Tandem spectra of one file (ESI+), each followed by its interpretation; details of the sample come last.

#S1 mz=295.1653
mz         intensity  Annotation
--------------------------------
86.0970    100        C5H12N+
136.0759   10         C8H10NO+
165.0548   7          C9H9O3+
182.0813   16         C9H12NO3+
295.1662   6          C15H23N2O4+ precursor
ID: Tentatively H-Leu-Tyr-OH, CC(C)CC(N)C(=O)NC(Cc1ccc(O)cc1)C(=O)O or a related isomer (C15H22N2O4, [M+H]+). Likely class: Carboxylic acids and derivatives. Retention 163 s.
Structure candidates for C15H22N2O4 [M+H]+, most likely first: H-Leu-Tyr-OH, CC(C)CC(N)C(=O)NC(Cc1ccc(O)cc1)C(=O)O: 0.65 | Ile-Tyr, CCC(C)C(N)C(=O)NC(Cc1ccc(O)cc1)C(=O)O: 0.11 | something else: 0.24

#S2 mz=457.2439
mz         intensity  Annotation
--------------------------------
107.0495   7          C7H7O+
136.0758   19         C8H10NO+
155.0815   5          C7H11N2O2+
197.1285   41         C10H17N2O2+
233.1285   7          C13H17N2O2+
261.1234   100        C14H17N2O3+
ID: Tentatively Mabetailiamide, CC(C)C1NC(=O)C2CCCN2C(=O)C(Cc2ccc(O)cc2)NC(=O)C2CCCN2C1=O or a related isomer (C24H32N4O5, [M+H]+). Likely class: Carboxylic acids and derivatives. Retention 165 s.
Structure candidates for C24H32N4O5 [M+H]+, most likely first: Mabetailiamide, CC(C)C1NC(=O)C2CCCN2C(=O)C(Cc2ccc(O)cc2)NC(=O)C2CCCN2C1=O: 0.59 | something else: 0.41

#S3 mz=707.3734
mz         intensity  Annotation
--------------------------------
86.0606    16         C4H8NO+
116.0709   35         C5H10NO2+
127.0868   81         C6H11N2O+
155.0816   69         C7H11N2O2+
171.0764   25         C7H11N2O3+
173.0922   29         C7H13N2O3+
183.1493   18         C10H19N2O+
250.1554   17         C13H20N3O2+
268.1296   13
286.1397   80
325.1509   16
383.1926   100
440.2140   30         C19H30N5O7+
707.3727   99         C32H51N8O10+ precursor
ID: Best ion formula, uncertain: C32H51N8O10+. Retention 167 s.

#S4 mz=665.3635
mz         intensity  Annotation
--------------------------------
86.0970    19         C5H12N+
127.0868   49         C6H11N2O+
155.0815   62         C7H11N2O2+
173.0922   42         C7H13N2O3+
183.1493   67         C10H19N2O+
195.1493   20         C11H19N2O+
211.1441   20         C11H19N2O2+
226.1187   22         C10H16N3O3+
268.1655   21         C13H22N3O3+
351.2028   20
383.2290   23
493.2773   38
550.2986   30
665.3624   100        C30H49N8O9+ precursor
ID: Ion C30H49N8O9+, likely [M+H]+ of C30H48N8O9; structure open. Retention 175 s.

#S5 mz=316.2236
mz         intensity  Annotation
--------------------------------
84.0814    3
86.0970    5          C5H12N+
118.0866   4          C5H12NO2+
157.1336   3
171.1493   100        C9H19N2O+
186.0915   10
199.1442   46         C10H19N2O2+
217.1548   16         C10H21N2O3+ loss of C5H9NO
ID: Tentatively CC(C)C(N)C(=O)NC(C(=O)NC(C(=O)O)C(C)C)C(C)C or a related isomer (C15H29N3O4, [M+H]+). Retention 166 s.
Structure candidates for C15H29N3O4 [M+H]+, most likely first: CC(C)C(N)C(=O)NC(C(=O)NC(C(=O)O)C(C)C)C(C)C: 0.44 | something else: 0.56

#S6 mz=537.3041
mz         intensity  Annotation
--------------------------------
127.0868   25         C6H11N2O+
155.0815   100        C7H11N2O2+
173.0921   33         C7H13N2O3+
183.1492   98         C10H19N2O+
211.1441   18         C11H19N2O2+
240.1706   16         C12H22N3O2+
252.1341   22         C12H18N3O3+
268.1654   15         C13H22N3O3+
337.2233   50
365.2184   29         C18H29N4O4+
383.2289   20         C18H31N4O5+
394.2450   17         C19H32N5O4+
422.2397   34         C20H32N5O5+
537.3036   86         C25H41N6O7+ precursor
ID: Tentatively CCC(C)C(NC(=O)C1CCCN1C(=O)CNC(=O)C1CCCN1)C(=O)NCC(=O)N1CCCC1C(=O)O or a related isomer (C25H40N6O7, [M+H]+). Likely class: Polypeptides. Retention 169 s.
Structure candidates for C25H40N6O7 [M+H]+, most likely first: CCC(C)C(NC(=O)C1CCCN1C(=O)CNC(=O)C1CCCN1)C(=O)NCC(=O)N1CCCC1C(=O)O: 0.29 | CC(C)CC(NC(=O)C1CCCN1C(=O)CNC(=O)C1CCCN1)C(=O)NCC(=O)N1CCCC1C(=O)O (in silico): 0.07 | something else: 0.64

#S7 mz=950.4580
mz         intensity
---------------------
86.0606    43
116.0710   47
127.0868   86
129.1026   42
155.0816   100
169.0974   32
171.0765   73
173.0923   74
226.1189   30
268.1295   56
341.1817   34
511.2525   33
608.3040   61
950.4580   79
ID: Low-mass fragments fit 171.0765 C7H11N2O3+, 129.1026 C6H13N2O+, 127.0868 C6H11N2O+, 116.0710 C5H10NO2+, 86.0606 C4H8NO+. Formula: undetermined. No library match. Retention 165 s.

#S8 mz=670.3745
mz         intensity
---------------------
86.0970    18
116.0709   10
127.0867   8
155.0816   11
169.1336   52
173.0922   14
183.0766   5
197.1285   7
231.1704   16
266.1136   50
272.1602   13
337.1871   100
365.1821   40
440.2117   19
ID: Low-mass fragments fit 173.0922 C7H13N2O3+, 116.0709 C5H10NO2+, 86.0970 C5H12N+. Often a marker: 86.0970 (leucine or isoleucine immonium); isomers are possible. Formula: undetermined. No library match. Retention 169 s.

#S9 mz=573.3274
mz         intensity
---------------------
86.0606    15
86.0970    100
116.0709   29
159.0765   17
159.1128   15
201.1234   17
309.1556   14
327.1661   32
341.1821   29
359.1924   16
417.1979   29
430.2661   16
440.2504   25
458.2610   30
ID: Low-mass fragments fit 159.0765 C6H11N2O3+, 116.0709 C5H10NO2+, 86.0970 C5H12N+, 86.0606 C4H8NO+. Often a marker: 86.0970 (leucine or isoleucine immonium); isomers are possible. Formula: undetermined. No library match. Retention 176 s.

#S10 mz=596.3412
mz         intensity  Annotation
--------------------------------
86.0970    14         C5H12N+
127.0868   77         C6H11N2O+
155.0815   100        C7H11N2O2+
169.1336   33         C9H17N2O+
183.1493   13         C10H19N2O+
197.1285   22         C10H17N2O2+
226.1550   13         C11H20N3O2+
250.1550   14         C13H20N3O2+
254.1499   26         C12H20N3O3+
272.1605   42         C12H22N3O4+
325.1870   7
329.1820   34         C14H25N4O5+
521.3085   17         C25H41N6O6+ loss of C2H5NO2
596.3408   54         C27H46N7O8+ precursor
ID: Ion C27H46N7O8+, likely [M+H]+ of C27H45N7O8; structure open. Retention 177 s.

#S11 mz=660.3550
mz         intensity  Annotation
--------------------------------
86.0970    100        C5H12N+
116.0709   61         C5H10NO2+
143.1180   41         C7H15N2O+
159.1129   29         C7H15N2O2+
171.0765   43         C7H11N2O3+
228.0979   72         C9H14N3O4+
240.1343   21         C11H18N3O3+
246.1084   20         C9H16N3O5+
331.1976   20         C14H27N4O5+
396.1879   46
414.1985   48
509.2719   36
527.2828   64
545.2933   45
ID: Ion C28H50N7O11+, likely [M+H]+ of C28H49N7O11; structure open. Retention 176 s.

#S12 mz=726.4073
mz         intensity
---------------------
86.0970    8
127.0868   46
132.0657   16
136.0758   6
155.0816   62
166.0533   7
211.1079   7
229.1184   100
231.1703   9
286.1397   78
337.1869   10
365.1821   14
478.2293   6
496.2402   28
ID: Low-mass fragments fit 132.0657 C5H10NO3+, 127.0868 C6H11N2O+, 86.0970 C5H12N+. Formula: undetermined. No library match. Retention 171 s.

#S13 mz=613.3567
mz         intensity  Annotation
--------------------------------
86.0970    24         C5H12N+
116.0709   50         C5H10NO2+
127.0867   5          C6H11N2O+
155.0815   4          C7H11N2O2+
173.0921   100        C7H13N2O3+
183.1129   7          C9H15N2O2+
211.1076   4
231.1703   25         C11H23N2O3+
365.1819   5
383.1923   19         C17H27N4O6+
ID: Best ion formula, uncertain: C28H49N6O9+. Retention 175 s.

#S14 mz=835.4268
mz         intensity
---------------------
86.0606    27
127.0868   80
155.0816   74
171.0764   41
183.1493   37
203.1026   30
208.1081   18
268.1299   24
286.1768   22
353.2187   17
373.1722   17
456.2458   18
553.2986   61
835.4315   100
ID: Low-mass fragments fit 171.0764 C7H11N2O3+, 127.0868 C6H11N2O+, 86.0606 C4H8NO+. Formula: undetermined. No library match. Retention 167 s.

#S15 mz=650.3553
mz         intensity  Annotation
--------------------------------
86.0606    20         C4H8NO+
116.0709   29         C5H10NO2+
127.0868   66         C6H11N2O+
155.0816   57         C7H11N2O2+
171.0764   27         C7H11N2O3+
173.0923   20         C7H13N2O3+
181.0972   13         C9H13N2O2+
183.1493   31         C10H19N2O+
268.1297   14
286.1398   70
325.1507   15
383.1926   71         C17H27N4O6+
440.2139   37         C19H30N5O7+
650.3522   100        C30H48N7O9+ precursor
ID: Best ion formula, uncertain: C30H48N7O9+. This ion alone may not settle the call. Retention 164 s.

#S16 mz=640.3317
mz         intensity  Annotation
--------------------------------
86.0606    28         C4H8NO+
116.0710   47         C5H10NO2+
143.0816   17         C6H11N2O2+
157.0973   10         C7H13N2O2+
171.0765   56         C7H11N2O3+
173.0922   34         C7H13N2O3+
185.0922   16         C8H13N2O3+
242.1136   26         C10H16N3O4+
256.1656   12         C12H22N3O3+
284.1605   11
286.1398   100
327.2027   22
355.1978   11
640.3311   36         C28H46N7O10+ precursor
ID: Best ion formula, uncertain: C28H46N7O10+. This ion alone may not settle the call. Retention 163 s.

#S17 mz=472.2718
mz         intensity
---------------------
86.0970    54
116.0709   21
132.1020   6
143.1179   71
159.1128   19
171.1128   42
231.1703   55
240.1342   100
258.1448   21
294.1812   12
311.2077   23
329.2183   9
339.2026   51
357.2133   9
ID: Low-mass fragments fit 116.0709 C5H10NO2+, 86.0970 C5H12N+. Often a marker: 86.0970 (leucine or isoleucine immonium); isomers are possible. Formula: undetermined. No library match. Retention 170 s.

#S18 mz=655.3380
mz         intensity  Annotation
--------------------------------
86.0605    14         C4H8NO+
86.0969    10         C5H12N+
116.0709   36         C5H10NO2+
127.0867   7          C6H11N2O+
143.0815   11         C6H11N2O2+
155.0815   10         C7H11N2O2+
169.1335   10         C9H17N2O+
171.0764   28         C7H11N2O3+
173.0921   28         C7H13N2O3+
197.1285   11         C10H17N2O2+
257.1244   8
286.1396   100        C12H20N3O5+
342.2136   15
370.2092   9
ID: Ion C28H47N8O10+, likely [M+H]+ of C28H46N8O10; structure open. Retention 168 s.

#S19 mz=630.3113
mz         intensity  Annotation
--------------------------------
86.0606    53         C4H8NO+
86.0970    25         C5H12N+
129.1024   8          C6H13N2O+
143.0816   23         C6H11N2O2+
171.0765   32         C7H11N2O3+
201.1235   33         C9H17N2O3+
214.1187   12         C9H16N3O3+
229.1183   11         C10H17N2O4+
286.1037   82
286.1388   10
371.1927   29
399.1875   30
474.2199   100        C19H32N5O9+
499.2509   8          C21H35N6O8+
ID: Best ion formula, uncertain: C26H44N7O11+. Retention 163 s.

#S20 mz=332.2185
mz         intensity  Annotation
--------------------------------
86.0970    28         C5H12N+
87.0558    6          C3H7N2O+
128.1072   7          C7H14NO+
132.1020   4          C6H14NO2+
173.1286   100        C8H17N2O2+
201.1234   18         C9H17N2O3+
ID: Tentatively Ser-Ile-Leu, CCC(C)C(NC(=O)C(N)CO)C(=O)NC(CC(C)C)C(=O)O or a related isomer (C15H29N3O5, [M+H]+). Likely class: Carboxylic acids and derivatives. Retention 167 s.
Structure candidates for C15H29N3O5 [M+H]+, most likely first: Ser-Ile-Ile, CCC(C)C(NC(=O)C(NC(=O)C(N)CO)C(C)CC)C(=O)O: 0.16 | Ser-Ile-Leu, CCC(C)C(NC(=O)C(N)CO)C(=O)NC(CC(C)C)C(=O)O: 0.10 | Ser-Leu-Leu, CC(C)CC(NC(=O)C(CC(C)C)NC(=O)C(N)CO)C(=O)O: 0.04 | Ser-Leu-Ile, CCC(C)C(NC(=O)C(CC(C)C)NC(=O)C(N)CO)C(=O)O: 0.04 | something else: 0.66

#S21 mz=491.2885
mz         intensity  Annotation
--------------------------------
86.0970    77         C5H12N+
118.0865   3
132.1020   10         C6H14NO2+
136.0758   29         C8H10NO+
185.1649   9          C10H21N2O+
197.1285   5          C10H17N2O2+
231.1703   100        C11H23N2O3+
295.1653   10         C15H23N2O4+
ID: Ion C25H39N4O6+, likely [M+H]+ of C25H38N4O6; structure open. This scan alone may not settle the call. Retention 174 s.

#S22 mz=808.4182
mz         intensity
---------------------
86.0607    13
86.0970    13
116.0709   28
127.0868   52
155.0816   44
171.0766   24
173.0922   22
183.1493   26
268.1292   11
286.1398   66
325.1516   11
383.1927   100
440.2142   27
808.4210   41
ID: Low-mass fragments fit 173.0922 C7H13N2O3+, 171.0766 C7H11N2O3+, 127.0868 C6H11N2O+, 116.0709 C5H10NO2+, 86.0970 C5H12N+, 86.0607 C4H8NO+. Formula: undetermined. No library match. Retention 174 s.

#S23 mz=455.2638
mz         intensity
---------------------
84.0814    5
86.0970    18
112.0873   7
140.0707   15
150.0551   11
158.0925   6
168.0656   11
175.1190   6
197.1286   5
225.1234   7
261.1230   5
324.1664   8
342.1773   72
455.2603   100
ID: Low-mass fragments fit 86.0970 C5H12N+, 84.0814 C5H10N+. Often a marker: 86.0970 (leucine or isoleucine immonium); isomers are possible. Formula: undetermined. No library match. Retention 167 s.

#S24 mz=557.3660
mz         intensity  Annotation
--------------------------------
86.0970    71         C5H12N+
89.0602    23
118.0865   3
132.1020   5          C6H14NO2+
133.0860   21
177.1122   6
185.1649   8          C10H21N2O+
231.1703   100        C11H23N2O3+
263.1389   5          C14H19N2O3+
327.2014   21         C15H27N4O4+
ID: Best ion formula, uncertain: C26H49N6O7+. Retention 175 s.

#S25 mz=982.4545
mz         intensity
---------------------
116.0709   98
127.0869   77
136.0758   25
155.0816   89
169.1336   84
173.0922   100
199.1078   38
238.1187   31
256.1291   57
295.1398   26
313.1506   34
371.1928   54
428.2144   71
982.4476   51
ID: Low-mass fragments fit 173.0922 C7H13N2O3+, 127.0869 C6H11N2O+, 116.0709 C5H10NO2+. Formula: undetermined. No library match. Retention 169 s.

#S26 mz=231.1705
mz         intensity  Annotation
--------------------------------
86.0970    100        C5H12N+
132.1020   12         C6H14NO2+ loss of C5H9NO
185.1649   5          C10H21N2O+ loss of CH2O2
231.1703   11         C11H23N2O3+ precursor
ID: Tentatively H-Ile-Val-OH, CCC(C)C(N)C(=O)NC(C(=O)O)C(C)C or a related isomer (C11H22N2O3, [M+H]+). Likely class: Carboxylic acids and derivatives. Retention 170 s.
Structure candidates for C11H22N2O3 [M+H]+, most likely first: H-Ile-Val-OH, CCC(C)C(N)C(=O)NC(C(=O)O)C(C)C: 0.26 | Leucylvaline, CC(C)CC(N)C(=O)NC(C(=O)O)C(C)C: 0.06 | something else: 0.68

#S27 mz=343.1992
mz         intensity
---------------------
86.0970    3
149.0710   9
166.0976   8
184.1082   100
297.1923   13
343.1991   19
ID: Losses from the precursor: CH2O2 to 297.1923. Ranked ion formulas (unconfirmed): C15H27N4O5+ (100% of fragment height). Top candidate: [M+H]+ of C15H26N4O5. If C15H27N4O5+: peaks explained: 297.1923 C14H25N4O3+, 184.1082 C8H14N3O2+, 166.0976 C8H12N3O+, 149.0710 C8H9N2O+. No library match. Retention 166 s.

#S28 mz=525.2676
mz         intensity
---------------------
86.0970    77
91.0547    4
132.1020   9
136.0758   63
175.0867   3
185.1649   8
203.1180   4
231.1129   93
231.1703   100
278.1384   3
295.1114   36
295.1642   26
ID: Low-mass fragments fit 86.0970 C5H12N+. Ranked ion formulas (unconfirmed): C22H41N2O12+ (92% of fragment height). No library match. Retention 174 s.

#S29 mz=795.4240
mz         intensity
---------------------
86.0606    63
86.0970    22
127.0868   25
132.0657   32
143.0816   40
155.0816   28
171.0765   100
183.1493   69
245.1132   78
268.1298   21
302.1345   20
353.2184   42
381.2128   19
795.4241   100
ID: Low-mass fragments fit 171.0765 C7H11N2O3+, 143.0816 C6H11N2O2+, 132.0657 C5H10NO3+, 127.0868 C6H11N2O+, 86.0970 C5H12N+, 86.0606 C4H8NO+. Often a marker: 86.0970 (leucine or isoleucine immonium); isomers are possible. Formula: undetermined. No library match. Retention 174 s.

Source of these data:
Sample origin: Alteromonas
MS platform: Q Exactive
Sample: genotype: wild type; extract: PPL SPE, not acidified; medium: iron-supplemented medium
Dataset: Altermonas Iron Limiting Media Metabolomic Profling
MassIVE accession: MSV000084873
